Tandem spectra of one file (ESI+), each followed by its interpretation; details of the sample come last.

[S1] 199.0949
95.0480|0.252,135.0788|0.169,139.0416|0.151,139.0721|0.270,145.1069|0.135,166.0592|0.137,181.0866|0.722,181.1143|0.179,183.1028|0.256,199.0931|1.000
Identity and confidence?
Ion formula probably C8H16NaO4+. This scan alone may not settle the call. Eluted at 2.5 min.

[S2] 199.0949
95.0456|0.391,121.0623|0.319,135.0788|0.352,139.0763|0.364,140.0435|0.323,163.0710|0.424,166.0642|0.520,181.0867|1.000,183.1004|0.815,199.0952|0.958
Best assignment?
Ion formula probably C8H16NaO4+. This scan alone may not settle the call. Eluted at 2.5 min.

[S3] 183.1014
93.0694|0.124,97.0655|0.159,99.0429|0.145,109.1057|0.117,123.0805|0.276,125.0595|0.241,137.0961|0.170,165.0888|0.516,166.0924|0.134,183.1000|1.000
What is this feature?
Precursor loses CH2O2 to 137.0961, C2H4O2 to 123.0805. Low-mass fragments fit 97.0655 C6H9O+, 93.0694 C7H9+. Formula: undetermined. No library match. Eluted at 2.5 min.

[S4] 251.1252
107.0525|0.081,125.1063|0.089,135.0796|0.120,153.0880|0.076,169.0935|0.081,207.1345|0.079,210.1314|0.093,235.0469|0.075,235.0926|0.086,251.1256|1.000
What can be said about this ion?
Ion formula probably C12H20NaO4+. This scan alone may not settle the call. Eluted at 2.5 min.

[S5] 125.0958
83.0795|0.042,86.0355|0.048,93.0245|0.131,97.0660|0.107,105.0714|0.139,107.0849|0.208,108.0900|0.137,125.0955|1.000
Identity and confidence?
Ion formula probably C8H13O+. This scan alone may not settle the call. Eluted at 2.5 min.

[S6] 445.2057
165.0897|0.132,187.1083|0.195,193.0830|0.125,196.0885|0.115 "C14H12O+•",247.1322|0.173 "C15H19O3+",248.1321|0.114,265.1421|1.000 "C15H21O4+",266.1440|0.315,267.1531|0.119,443.3414|0.105
What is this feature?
[M+H]+ of C21H32O10; a weak lead is dihydrophaseic acid 4-O-glucoside, CC(C=CC1(O)C2(C)COC1(C)CC(OC1OC(CO)C(O)C(O)C1O)C2)=CC(=O)O or something close to it. This scan alone may not settle the call. Eluted at 2.5 min.
Ranked candidates for C21H32O10 [M+H]+: dihydrophaseic acid 4-O-glucoside, CC(C=CC1(O)C2(C)COC1(C)CC(OC1OC(CO)C(O)C(O)C1O)C2)=CC(=O)O, p=42%; not listed, p=58%

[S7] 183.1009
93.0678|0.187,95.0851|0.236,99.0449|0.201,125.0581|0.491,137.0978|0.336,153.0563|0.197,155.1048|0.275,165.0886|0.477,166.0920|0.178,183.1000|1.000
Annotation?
Precursor loses CO to 155.1048. Low-mass fragments fit 99.0449 C5H7O2+, 95.0851 C7H11+. Formula: undetermined. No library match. Eluted at 2.5 min.

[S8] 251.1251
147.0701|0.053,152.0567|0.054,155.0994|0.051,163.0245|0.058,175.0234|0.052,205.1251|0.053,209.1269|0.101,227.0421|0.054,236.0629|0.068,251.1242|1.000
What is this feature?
Ion formula probably C12H20NaO4+. This scan alone may not settle the call. Eluted at 2.5 min.

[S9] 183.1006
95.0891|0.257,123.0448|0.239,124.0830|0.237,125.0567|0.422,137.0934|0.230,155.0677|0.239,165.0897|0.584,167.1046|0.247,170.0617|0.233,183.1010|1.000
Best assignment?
Ion formula C10H15O3+; adduct and structure open. This scan alone may not settle the call. Much of the strong signal is not assigned to this ion. Eluted at 2.6 min.

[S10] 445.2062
169.0500|0.065 "C8H9O4+",187.1146|0.066,193.0880|0.197,211.1064|0.087,247.1315|0.230 "C15H19O3+",253.0954|0.084,265.1421|1.000 "C15H21O4+",279.1174|0.092,283.1628|0.068,303.0932|0.068
Which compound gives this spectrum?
Likely dihydrophaseic acid 4-O-glucoside, CC(C=CC1(O)C2(C)COC1(C)CC(OC1OC(CO)C(O)C(O)C1O)C2)=CC(=O)O or a close isomer (C21H32O10, [M+H]+). Eluted at 2.6 min.
Ranked candidates for C21H32O10 [M+H]+: dihydrophaseic acid 4-O-glucoside, CC(C=CC1(O)C2(C)COC1(C)CC(OC1OC(CO)C(O)C(O)C1O)C2)=CC(=O)O, p=83%; not listed, p=17%

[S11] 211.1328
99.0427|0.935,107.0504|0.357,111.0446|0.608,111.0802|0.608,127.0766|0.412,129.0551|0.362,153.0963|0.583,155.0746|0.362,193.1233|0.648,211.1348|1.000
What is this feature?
Low-mass fragments fit 129.0551 C6H9O3+, 111.0446 C6H7O2+. Formula: undetermined. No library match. Eluted at 2.6 min.

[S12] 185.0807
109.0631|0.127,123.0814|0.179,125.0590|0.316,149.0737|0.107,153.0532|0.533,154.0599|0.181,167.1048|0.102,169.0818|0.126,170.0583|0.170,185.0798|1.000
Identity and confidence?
Ion formula C9H13O4+; adduct and structure open. Eluted at 2.6 min.

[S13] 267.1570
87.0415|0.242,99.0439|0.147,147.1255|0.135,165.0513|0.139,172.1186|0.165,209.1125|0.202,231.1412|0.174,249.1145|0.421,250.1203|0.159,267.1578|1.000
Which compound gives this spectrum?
Low-mass fragments fit 172.1186 C6H14N5O+. Formula: undetermined. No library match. Eluted at 2.6 min.

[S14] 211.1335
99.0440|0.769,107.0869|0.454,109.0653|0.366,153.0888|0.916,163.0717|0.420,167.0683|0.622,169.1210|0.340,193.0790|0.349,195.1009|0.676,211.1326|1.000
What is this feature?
Ion formula probably C12H19O3+. Much of the strong signal is not assigned to this ion. Eluted at 2.6 min.

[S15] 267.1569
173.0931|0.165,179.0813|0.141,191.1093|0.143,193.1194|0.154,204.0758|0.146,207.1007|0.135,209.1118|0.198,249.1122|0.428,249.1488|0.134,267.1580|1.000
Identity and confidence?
Ion formula probably C13H24NaO4+. This spectrum alone may not be enough to confirm it. Eluted at 2.6 min.

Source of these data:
Listed for the study as a whole: Homo sapiens, environmental samples
Mass spectrometer: maXis
Preparation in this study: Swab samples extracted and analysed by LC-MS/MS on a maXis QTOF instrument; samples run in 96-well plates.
Sample metadata: material: house floor surface
Title: Amazon skin and environmental samples
